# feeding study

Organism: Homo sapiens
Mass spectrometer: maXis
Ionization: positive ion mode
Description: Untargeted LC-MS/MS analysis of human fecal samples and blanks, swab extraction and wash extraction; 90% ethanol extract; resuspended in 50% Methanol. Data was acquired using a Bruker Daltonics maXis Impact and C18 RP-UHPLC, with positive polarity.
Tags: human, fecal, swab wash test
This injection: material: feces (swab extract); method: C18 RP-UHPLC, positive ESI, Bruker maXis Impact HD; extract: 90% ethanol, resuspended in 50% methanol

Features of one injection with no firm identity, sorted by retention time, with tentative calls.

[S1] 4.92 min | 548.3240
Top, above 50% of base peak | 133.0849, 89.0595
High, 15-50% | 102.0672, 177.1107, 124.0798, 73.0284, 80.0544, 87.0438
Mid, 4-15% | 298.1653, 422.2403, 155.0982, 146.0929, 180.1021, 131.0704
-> Low-mass fragments fit 89.0595 C4H9O2+, 87.0438 C4H7O2+, 73.0284 C3H5O2+. No confident formula. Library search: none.

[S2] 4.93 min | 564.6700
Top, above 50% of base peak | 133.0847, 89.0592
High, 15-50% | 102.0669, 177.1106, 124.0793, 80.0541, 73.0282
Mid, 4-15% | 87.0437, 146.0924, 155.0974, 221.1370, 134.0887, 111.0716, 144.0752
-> Low-mass fragments fit 89.0592 C4H9O2+, 87.0437 C4H7O2+, 73.0282 C3H5O2+. No confident formula. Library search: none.

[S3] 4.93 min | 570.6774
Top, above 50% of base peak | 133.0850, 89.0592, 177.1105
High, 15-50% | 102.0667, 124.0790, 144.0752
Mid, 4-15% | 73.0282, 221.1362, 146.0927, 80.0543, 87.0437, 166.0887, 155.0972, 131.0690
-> Low-mass fragments fit 144.0752 C5H10N3O2+, 89.0592 C4H9O2+, 87.0437 C4H7O2+, 73.0282 C3H5O2+. No confident formula. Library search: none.

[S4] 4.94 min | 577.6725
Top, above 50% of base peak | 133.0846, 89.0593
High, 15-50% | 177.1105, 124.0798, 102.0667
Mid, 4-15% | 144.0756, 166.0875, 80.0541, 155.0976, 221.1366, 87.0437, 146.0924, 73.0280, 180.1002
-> Low-mass fragments fit 89.0593 C4H9O2+, 87.0437 C4H7O2+, 73.0280 C3H5O2+. No confident formula. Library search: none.

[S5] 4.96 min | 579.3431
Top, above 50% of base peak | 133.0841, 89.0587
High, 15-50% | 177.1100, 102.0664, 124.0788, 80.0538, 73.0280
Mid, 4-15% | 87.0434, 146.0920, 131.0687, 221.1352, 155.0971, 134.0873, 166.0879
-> Low-mass fragments fit 89.0587 C4H9O2+, 87.0434 C4H7O2+, 73.0280 C3H5O2+. No confident formula. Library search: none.

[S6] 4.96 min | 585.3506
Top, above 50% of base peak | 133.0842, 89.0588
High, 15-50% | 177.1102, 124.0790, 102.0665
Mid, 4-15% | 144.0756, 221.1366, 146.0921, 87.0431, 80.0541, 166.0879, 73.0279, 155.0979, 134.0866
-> Low-mass fragments fit 89.0588 C4H9O2+, 87.0431 C4H7O2+, 73.0279 C3H5O2+. No confident formula. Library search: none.

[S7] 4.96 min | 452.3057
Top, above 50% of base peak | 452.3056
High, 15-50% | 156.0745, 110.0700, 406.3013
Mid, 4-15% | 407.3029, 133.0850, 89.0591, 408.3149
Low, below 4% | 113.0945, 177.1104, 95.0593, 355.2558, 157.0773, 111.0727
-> Neutral losses: CO2 to 408.3149, CH2O2 to 406.3013. Low-mass fragments fit 89.0591 C4H9O2+. No confident formula. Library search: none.

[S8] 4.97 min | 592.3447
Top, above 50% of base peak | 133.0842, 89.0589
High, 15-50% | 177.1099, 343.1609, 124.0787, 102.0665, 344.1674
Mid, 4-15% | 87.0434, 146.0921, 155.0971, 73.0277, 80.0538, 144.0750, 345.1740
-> Low-mass fragments fit 144.0750 C5H10N3O2+, 89.0589 C4H9O2+, 87.0434 C4H7O2+, 73.0277 C3H5O2+. No confident formula. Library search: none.

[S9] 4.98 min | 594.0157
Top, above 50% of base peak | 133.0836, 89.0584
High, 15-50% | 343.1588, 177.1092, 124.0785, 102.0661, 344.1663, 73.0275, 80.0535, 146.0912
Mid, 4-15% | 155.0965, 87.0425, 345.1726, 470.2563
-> Low-mass fragments fit 89.0584 C4H9O2+, 87.0425 C4H7O2+, 73.0275 C3H5O2+. No confident formula. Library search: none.

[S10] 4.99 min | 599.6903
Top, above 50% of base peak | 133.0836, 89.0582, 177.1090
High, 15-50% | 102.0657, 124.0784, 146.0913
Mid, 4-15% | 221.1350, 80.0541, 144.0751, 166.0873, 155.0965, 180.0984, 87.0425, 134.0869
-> Low-mass fragments fit 144.0751 C5H10N3O2+, 89.0582 C4H9O2+, 87.0425 C4H7O2+. No confident formula. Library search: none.

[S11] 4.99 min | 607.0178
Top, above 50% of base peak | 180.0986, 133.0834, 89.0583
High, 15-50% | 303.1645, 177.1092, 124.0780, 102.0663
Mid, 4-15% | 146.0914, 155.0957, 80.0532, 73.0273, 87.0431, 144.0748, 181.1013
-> Low-mass fragments fit 89.0583 C4H9O2+, 87.0431 C4H7O2+, 73.0273 C3H5O2+. No confident formula. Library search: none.

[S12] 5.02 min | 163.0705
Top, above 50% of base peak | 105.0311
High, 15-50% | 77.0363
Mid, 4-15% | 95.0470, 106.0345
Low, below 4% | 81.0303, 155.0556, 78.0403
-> Tentative formulas, best first: C5H11N2O4+ (48% of fragment height). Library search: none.

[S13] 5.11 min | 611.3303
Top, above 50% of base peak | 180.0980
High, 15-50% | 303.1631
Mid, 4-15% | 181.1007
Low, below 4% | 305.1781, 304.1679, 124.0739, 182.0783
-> Best ion formula, uncertain: C33H45N4O7+. The selected precursor is its M+2 isotope peak. Confidence 0.75.

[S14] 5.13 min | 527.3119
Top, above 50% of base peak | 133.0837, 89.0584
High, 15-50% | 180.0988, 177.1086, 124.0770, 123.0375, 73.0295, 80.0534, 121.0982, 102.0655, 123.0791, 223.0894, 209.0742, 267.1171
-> Low-mass fragments fit 124.0770 C7H10NO+, 89.0584 C4H9O2+, 73.0295 C3H5O2+. No confident formula. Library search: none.

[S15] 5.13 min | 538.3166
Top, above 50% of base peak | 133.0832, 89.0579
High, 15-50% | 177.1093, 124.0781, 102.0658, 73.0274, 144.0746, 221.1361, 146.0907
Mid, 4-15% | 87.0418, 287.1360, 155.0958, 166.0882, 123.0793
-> Low-mass fragments fit 146.0907 C5H12N3O2+, 73.0274 C3H5O2+. No confident formula. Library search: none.

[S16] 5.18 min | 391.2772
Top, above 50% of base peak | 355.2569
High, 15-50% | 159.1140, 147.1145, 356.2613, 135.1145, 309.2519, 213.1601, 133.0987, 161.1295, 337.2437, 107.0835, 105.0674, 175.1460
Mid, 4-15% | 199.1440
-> Neutral losses: 2 H2O to 355.2569, 3 H2O to 337.2437. Tentative formulas, best first: C19H39N2O6+ (90% of fragment height). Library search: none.

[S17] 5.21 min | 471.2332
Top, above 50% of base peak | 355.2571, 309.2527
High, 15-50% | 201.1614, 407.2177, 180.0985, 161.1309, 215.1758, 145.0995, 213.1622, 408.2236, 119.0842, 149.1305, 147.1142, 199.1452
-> Neutral losses: CH2O2 + H2O to 407.2177. Tentative formulas, best first: C25H36NaO7+ (92% of fragment height). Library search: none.

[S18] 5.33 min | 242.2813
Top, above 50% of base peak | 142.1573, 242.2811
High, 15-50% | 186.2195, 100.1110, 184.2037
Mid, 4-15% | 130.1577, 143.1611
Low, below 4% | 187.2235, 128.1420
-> Neutral losses: C4H8 to 186.2195. Low-mass fragments fit 142.1573 C9H20N+, 130.1577 C8H20N+, 100.1110 C6H14N+. No confident formula. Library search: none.

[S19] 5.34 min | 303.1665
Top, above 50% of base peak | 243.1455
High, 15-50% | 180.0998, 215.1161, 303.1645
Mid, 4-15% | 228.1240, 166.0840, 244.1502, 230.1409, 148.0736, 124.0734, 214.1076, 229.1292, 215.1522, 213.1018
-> Neutral losses: C2H4O2 to 243.1455. Tentative formulas, best first: C12H23N4O5+ (85% of fragment height). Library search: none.

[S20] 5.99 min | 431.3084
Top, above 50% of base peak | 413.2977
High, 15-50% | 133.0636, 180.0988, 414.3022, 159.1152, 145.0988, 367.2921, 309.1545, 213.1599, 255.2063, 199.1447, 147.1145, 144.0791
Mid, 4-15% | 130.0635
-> Neutral losses: H2O to 413.2977, CH2O2 + H2O to 367.2921. Tentative formulas, best first: C22H43N2O6+ (86% of fragment height). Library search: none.

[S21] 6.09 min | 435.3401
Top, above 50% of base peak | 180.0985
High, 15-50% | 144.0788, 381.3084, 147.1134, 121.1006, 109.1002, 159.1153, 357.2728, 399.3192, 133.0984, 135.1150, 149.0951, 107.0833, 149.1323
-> Neutral losses: 2 H2O to 399.3192, 3 H2O to 381.3084. Tentative formulas, best first: C22H47N2O6+ (83% of fragment height). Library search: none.

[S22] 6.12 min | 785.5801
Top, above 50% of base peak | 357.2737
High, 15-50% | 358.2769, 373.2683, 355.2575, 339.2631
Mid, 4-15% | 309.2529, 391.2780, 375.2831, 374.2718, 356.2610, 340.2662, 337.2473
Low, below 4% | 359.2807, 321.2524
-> Best ion formula, uncertain: C48H79O8+. The selected precursor is its M+2 isotope peak.

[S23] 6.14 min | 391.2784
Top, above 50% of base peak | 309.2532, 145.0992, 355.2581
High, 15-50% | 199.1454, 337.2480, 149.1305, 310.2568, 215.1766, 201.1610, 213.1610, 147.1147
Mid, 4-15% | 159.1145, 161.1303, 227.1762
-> Neutral losses: 2 H2O to 355.2581, 3 H2O to 337.2480. No confident formula. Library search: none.

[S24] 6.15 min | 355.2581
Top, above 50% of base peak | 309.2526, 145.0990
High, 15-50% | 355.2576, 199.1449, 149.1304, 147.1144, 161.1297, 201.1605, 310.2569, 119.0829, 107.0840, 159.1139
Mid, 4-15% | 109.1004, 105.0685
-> Neutral losses: CH2O2 to 309.2526. No confident formula. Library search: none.

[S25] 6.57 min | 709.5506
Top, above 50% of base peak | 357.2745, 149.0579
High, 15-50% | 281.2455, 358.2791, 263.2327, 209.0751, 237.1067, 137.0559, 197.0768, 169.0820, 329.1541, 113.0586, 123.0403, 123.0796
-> No confident formula. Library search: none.

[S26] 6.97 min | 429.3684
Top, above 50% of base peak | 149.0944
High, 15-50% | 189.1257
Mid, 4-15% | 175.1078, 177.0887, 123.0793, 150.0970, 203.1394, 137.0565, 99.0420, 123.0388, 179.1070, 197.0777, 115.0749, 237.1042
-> Best ion formula, uncertain: C29H49O2+. A better scan would help confirm this. Confidence 0.85.
Structure candidates for C29H48O2 [M+H]+, most likely first: CC(C)=CCCC(C)CCCC(C)CCCC1(C)CCc2c(C)c(O)c(C)c(C)c2O1: 7%; Cc1cc(C)c2c(c1C)OC(C)(CCCC(C)CCCC(C)CCCC1(C)CO1)CC2 (in silico): 4%; Cc1cc(C)c2c(c1C)OC(C)(CCCC(C)CCCC(C)CCCC(C)C=O)CC2 (in silico): 3%; other: 86%
Peak assignments: m/z 115.0749 C6H11O2+; m/z 149.0944 C10H13O+; m/z 179.1070 C11H15O2+; m/z 189.1257 C13H17O+

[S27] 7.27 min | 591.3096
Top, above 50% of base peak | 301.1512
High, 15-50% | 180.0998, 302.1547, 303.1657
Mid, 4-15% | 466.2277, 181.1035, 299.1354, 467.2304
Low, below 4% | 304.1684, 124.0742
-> Best ion formula, uncertain: C33H41N4O6+. The selected precursor is its M+2 isotope peak. Confidence 0.56.

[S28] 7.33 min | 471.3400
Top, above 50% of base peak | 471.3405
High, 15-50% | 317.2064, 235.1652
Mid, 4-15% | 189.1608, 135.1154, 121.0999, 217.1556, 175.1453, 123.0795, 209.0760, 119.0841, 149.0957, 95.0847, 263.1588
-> Tentative formulas, best first: C25H47N2O6+ (96% of fragment height). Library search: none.

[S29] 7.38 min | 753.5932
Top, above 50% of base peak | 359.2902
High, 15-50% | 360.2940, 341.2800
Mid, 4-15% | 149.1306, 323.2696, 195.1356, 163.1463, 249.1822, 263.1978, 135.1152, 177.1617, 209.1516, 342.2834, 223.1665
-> Best ion formula, uncertain: C48H79O6+. The selected precursor is its M+2 isotope peak.
